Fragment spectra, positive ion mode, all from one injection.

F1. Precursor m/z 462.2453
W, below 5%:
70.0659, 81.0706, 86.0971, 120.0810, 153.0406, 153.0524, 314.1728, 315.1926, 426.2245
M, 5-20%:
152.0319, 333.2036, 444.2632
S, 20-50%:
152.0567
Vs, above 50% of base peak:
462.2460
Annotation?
Mass differences fit C5H7NO3 to 333.2036. Low-mass fragments fit 120.0810 C8H10N+. Formula: undetermined. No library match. Retention time: 9.5 min.

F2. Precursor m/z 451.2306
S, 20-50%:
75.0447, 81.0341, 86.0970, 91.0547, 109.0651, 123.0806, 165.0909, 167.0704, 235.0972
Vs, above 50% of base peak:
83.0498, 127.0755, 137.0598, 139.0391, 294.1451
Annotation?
Low-mass fragments fit 139.0391 C7H7O3+, 137.0598 C8H9O2+, 127.0755 C7H11O2+, 123.0806 C8H11O+, 109.0651 C7H9O+, 91.0547 C7H7+, 86.0970 C5H12N+, 83.0498 C5H7O+, 81.0341 C5H5O+. Formula: undetermined. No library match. Retention time: 9.6 min.

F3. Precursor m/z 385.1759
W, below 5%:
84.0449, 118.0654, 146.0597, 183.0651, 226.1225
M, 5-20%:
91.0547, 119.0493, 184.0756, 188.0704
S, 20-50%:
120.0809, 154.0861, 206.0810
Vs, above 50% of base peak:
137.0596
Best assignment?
C21H25N2O5+; most likely C21H24N2O5 as [M+H]+. No structure assigned. Estimated probability 0.77. Retention time: 9.6 min.
Fragment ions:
91.0547 = C7H7+
119.0493 = C8H7O+
120.0809 = C8H10N+
137.0596 = C8H9O2+
154.0861 = C8H12NO2+
184.0756 = C12H10NO+
188.0704 = C11H10NO2+
206.0810 = C11H12NO3+

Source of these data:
Species named by the depositors: Streptomyces
Acquired on: Q Exactive
Study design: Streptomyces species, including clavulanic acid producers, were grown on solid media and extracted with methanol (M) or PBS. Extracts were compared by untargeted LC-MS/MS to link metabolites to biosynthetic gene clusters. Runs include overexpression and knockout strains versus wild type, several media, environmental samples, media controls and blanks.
Genotype: wild type
Extract: methanol
Dataset: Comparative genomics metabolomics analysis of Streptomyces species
